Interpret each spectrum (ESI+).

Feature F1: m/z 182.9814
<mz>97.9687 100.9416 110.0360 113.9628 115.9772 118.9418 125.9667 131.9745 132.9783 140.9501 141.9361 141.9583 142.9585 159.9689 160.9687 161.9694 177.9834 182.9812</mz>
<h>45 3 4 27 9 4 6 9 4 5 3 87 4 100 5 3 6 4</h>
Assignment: Likely inorganic or metal-containing ion. RT 1.4 min.

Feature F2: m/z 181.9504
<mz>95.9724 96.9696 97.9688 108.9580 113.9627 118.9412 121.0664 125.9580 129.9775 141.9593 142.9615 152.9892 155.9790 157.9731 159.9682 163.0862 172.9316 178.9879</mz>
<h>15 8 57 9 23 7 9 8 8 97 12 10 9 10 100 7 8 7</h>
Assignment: Likely inorganic or metal-containing ion. RT 1.5 min.

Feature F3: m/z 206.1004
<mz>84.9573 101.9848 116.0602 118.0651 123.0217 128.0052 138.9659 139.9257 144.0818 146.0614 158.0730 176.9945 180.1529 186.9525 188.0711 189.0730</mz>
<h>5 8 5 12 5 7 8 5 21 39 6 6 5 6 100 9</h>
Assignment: [M+H]+ of C11H12N2O2, probably Tryptophan, NC(Cc1c[nH]c2ccccc12)C(=O)O. What was isolated is the M+1 isotope of that ion. RT 1.6 min.

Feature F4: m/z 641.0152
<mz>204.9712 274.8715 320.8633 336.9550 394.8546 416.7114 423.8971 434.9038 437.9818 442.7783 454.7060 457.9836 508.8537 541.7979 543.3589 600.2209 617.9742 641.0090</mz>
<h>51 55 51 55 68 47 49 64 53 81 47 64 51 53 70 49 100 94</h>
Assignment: Likely inorganic or metal-containing ion. RT 1.6 min.

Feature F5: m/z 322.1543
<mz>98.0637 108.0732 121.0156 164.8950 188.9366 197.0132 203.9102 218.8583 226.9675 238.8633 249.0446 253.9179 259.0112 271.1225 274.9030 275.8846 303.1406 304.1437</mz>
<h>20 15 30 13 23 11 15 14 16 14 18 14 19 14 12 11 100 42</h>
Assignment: Tentative composition C19H20N3O2+. This scan alone may not settle the call. RT 2.0 min.

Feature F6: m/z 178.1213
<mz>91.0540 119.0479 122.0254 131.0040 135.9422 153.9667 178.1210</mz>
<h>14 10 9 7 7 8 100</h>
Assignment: Tentative composition C9H17NNaO+. This scan alone may not settle the call. RT 2.1 min.

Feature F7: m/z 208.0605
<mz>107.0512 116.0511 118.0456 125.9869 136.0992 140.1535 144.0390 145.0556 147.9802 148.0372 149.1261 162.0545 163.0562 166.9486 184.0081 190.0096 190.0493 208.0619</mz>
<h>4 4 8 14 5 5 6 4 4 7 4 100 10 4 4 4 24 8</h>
<label>"" "" "" "" "" "" "" "" "" "" "" "C9H8NO2+" "" "" "" "" "C10H8NO3+" "C10H10NO4+ (precursor)"</label>
Assignment: C10H10NO4+; most likely C10H9NO4 as [M+H]+. No structure assigned. This scan alone may not settle the call. RT 2.1 min.
Ranked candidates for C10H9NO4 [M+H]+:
- 2-(6-hydroxy-2-oxo-1,3-dihydroindol-3-yl)acetic acid, O=C(O)CC1C(=O)Nc2cc(O)ccc21, p=0.09
- 2-(5-hydroxy-2-oxo-1,3-dihydroindol-3-yl)acetic acid, O=C(O)CC1C(=O)Nc2ccc(O)cc21 (in silico), p=0.04
- other, p=0.87

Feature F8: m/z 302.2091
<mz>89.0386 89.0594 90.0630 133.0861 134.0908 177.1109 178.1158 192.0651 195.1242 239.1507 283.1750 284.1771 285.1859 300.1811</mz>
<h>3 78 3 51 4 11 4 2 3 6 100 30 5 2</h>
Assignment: Tentative composition C14H28N3O4+. This scan alone may not settle the call. RT 2.2 min.
Ranked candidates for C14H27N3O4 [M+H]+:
- CCCCCNC(=O)CCCNC(=O)CCC(N)C(=O)O, p=0.12
- other, p=0.88

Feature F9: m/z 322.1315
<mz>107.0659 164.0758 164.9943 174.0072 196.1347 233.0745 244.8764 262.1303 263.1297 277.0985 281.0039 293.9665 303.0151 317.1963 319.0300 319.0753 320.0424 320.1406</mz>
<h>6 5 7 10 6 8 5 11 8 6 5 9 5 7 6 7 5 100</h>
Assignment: Tentative composition C17H16N5O2+. This scan alone may not settle the call. Much of the strong signal is not assigned to this ion. RT 2.2 min.

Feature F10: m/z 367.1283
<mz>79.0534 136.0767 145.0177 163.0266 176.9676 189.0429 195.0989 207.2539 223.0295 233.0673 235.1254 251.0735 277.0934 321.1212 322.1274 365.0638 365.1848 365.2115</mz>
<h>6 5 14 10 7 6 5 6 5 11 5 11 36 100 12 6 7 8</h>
<label>"C6H7+" "" "" "C8H5NO3+•" "" "" "" "" "" "C12H11NO4+•" "" "" "C14H15NO5+•" "C19H17N2O3+" "" "" "" ""</label>
Assignment: Tentative composition C20H19N2O5+. This scan alone may not settle the call. RT 2.2 min.

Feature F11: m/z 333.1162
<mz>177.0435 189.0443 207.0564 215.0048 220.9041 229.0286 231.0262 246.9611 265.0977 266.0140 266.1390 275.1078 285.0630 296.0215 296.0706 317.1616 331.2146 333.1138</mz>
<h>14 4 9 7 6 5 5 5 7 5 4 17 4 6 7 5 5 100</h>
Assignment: Tentative composition C12H22NaO9+. This scan alone may not settle the call. RT 2.2 min.

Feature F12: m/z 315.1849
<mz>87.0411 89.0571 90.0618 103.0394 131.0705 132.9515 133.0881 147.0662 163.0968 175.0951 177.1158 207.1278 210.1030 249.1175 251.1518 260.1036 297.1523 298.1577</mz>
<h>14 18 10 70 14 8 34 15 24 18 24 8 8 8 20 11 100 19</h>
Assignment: Probably not a sample metabolite as such: magnesium adduct ion, MgC15H31O3S+. RT 2.2 min.

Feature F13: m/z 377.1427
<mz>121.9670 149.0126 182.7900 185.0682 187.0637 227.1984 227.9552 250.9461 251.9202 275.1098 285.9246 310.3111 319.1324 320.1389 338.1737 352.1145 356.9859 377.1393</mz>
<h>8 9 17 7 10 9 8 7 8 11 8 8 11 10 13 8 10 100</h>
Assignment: Tentative composition C14H26NaO10+. This scan alone may not settle the call. RT 2.3 min.

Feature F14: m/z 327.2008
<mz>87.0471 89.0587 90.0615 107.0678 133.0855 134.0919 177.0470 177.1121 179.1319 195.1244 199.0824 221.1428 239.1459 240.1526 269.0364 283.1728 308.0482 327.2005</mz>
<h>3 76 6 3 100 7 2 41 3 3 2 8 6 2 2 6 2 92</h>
<label>"" "C4H9O2+ (piece *CCOCCO)" "" "" "C6H13O3+ (piece *CCOCCOCCO)" "" "" "C8H17O4+ (piece *CCOCCOCCOCCO)" "" "" "" "" "" "" "" "" "" "C14H31O8+ (precursor)"</label>
Assignment: heptaethylene glycol, OCCOCCOCCOCCOCCOCCOCCO; C14H30O8, [M+H]+. No standard was run. Likely class: Organooxygen compounds. This scan alone may not settle the call. RT 2.4 min.
Ranked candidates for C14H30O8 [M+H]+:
- heptaethylene glycol, OCCOCCOCCOCCOCCOCCOCCO, p=0.92
- other, p=0.08

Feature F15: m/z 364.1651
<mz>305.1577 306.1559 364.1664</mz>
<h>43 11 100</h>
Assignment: Tentative composition C21H22N3O3+. This scan alone may not settle the call. RT 2.4 min.

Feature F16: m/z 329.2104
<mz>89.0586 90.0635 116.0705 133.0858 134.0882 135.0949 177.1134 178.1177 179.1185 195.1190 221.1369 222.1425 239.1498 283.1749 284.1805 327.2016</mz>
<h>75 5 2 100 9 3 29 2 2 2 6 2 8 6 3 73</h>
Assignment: Small ions: 133.0858 C6H13O3+, 89.0586 C4H9O2+. Often a marker: 133.0858 (polyethylene glycol unit), 89.0586 (polyethylene glycol unit); isomers are possible. No confident formula. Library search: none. RT 2.4 min.

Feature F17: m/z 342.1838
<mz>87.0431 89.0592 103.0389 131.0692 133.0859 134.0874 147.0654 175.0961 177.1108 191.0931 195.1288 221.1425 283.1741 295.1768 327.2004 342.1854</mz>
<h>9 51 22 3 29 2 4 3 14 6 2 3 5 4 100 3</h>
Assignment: Probably not a sample metabolite as such: magnesium adduct ion, MgC18H28N3S+. RT 2.4 min.

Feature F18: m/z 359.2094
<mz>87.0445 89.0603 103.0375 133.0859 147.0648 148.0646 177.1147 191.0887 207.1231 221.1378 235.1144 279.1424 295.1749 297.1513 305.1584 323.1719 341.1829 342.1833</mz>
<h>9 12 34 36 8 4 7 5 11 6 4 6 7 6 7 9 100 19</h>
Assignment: Probably not a sample metabolite as such: magnesium adduct ion, MgC17H35O4S+. RT 2.4 min.

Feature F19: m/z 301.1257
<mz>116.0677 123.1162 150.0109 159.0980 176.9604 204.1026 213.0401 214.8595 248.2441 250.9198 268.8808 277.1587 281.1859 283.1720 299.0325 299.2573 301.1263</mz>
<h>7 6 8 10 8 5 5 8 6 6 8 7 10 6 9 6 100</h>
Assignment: The ion is C12H22NaO7+. This ion alone may not settle the call. RT 2.4 min.

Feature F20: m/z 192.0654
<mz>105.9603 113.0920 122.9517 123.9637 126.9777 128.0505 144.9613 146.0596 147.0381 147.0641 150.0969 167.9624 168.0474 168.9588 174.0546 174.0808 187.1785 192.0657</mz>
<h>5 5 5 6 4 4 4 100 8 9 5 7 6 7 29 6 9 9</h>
<label>"" "" "" "" "" "" "" "C9H8NO+" "" "" "" "" "" "" "C10H8NO2+" "" "" "C10H10NO3+ (precursor)"</label>
Assignment: [M+H]+ of C10H9NO3; best candidate, uncertain: (2-oxo-2,3-dihydro-1H-indol-3-yl)acetic acid, O=C(O)CC1C(O)=Nc2ccccc21. This scan alone may not settle the call. RT 2.5 min.
Ranked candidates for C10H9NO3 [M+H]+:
- (2-oxo-2,3-dihydro-1H-indol-3-yl)acetic acid, O=C(O)CC1C(O)=Nc2ccccc21, p=0.57
- 5-hydroxyindole-3-acetic acid, O=C(O)Cc1c[nH]c2ccc(O)cc12, p=0.04
- other, p=0.39

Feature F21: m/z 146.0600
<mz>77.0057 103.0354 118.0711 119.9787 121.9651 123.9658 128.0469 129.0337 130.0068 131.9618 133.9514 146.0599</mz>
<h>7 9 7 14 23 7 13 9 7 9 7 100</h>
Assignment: Tentative composition C9H8NO+. RT 2.5 min.

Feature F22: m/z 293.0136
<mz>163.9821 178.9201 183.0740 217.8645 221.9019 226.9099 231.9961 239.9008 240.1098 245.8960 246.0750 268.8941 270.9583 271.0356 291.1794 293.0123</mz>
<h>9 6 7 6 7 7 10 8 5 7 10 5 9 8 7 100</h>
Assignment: Tentative composition C9H10N4NaO2S2+. This scan alone may not settle the call. RT 2.5 min.

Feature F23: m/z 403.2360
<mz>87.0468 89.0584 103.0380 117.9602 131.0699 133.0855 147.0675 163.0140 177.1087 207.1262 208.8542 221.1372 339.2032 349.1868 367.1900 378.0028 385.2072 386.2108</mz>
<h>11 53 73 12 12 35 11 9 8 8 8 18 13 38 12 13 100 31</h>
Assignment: Probably not a sample metabolite as such: magnesium adduct ion, MgC14H36N4O6Na+. RT 2.6 min.

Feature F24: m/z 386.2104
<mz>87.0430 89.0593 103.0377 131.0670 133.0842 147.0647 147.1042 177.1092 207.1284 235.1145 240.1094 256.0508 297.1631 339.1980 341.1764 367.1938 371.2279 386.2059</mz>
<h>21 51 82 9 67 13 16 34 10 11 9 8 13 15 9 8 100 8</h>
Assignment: Probably not a sample metabolite as such: magnesium adduct ion, MgC13H34N2O9+. RT 2.6 min.

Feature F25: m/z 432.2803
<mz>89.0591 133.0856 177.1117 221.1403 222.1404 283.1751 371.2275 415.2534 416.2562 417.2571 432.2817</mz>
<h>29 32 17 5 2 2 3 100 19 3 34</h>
<label>"C4H9O2+ (piece *CCOCCO)" "C6H13O3+ (piece *CCOCCOCCO)" "C8H17O4+ (piece *CCOCCOCCOCCO)" "" "" "" "" "C18H39O10+" "" "" "C18H42NO10+ (precursor)"</label>
Assignment: [M+NH4]+ of C18H38O10, probably Nonaethylene glycol, OCCOCCOCCOCCOCCOCCOCCOCCOCCO. Likely class: Organooxygen compounds. RT 2.6 min.
Ranked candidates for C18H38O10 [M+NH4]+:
- Nonaethylene glycol, OCCOCCOCCOCCOCCOCCOCCOCCOCCO, p=0.87
- other, p=0.13

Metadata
Organism or sample type: Homo sapiens
MS platform: maXis impact HD
Run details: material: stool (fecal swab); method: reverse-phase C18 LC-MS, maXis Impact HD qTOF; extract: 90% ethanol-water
Data set: American Gut Phase 1 - Metabolomics
